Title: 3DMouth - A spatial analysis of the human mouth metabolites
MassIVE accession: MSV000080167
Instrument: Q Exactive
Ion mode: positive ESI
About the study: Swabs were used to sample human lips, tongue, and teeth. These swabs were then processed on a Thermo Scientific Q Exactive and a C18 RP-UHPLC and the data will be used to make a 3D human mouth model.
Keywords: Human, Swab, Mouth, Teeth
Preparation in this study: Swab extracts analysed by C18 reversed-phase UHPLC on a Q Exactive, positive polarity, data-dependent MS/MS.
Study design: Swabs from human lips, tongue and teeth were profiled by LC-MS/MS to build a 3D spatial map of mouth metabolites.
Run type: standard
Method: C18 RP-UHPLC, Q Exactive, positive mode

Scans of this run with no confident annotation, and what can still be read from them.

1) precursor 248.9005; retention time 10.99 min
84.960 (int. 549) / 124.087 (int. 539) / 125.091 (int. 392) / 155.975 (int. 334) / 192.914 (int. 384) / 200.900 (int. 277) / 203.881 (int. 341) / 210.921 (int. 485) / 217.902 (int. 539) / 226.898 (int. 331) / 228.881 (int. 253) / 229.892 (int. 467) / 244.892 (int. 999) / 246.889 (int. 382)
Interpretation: Likely inorganic or metal-containing ion.

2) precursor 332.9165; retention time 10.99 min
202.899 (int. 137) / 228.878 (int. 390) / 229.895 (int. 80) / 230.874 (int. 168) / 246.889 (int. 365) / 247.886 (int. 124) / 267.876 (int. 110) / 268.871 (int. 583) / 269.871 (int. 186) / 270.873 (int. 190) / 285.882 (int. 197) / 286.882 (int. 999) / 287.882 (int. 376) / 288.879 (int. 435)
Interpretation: Likely inorganic or metal-containing ion.

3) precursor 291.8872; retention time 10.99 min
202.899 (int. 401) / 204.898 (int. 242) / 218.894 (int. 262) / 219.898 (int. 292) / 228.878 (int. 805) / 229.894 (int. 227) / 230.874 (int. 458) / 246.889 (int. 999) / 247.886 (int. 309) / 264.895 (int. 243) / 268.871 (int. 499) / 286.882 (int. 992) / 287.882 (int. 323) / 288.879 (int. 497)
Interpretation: Likely inorganic or metal-containing ion.
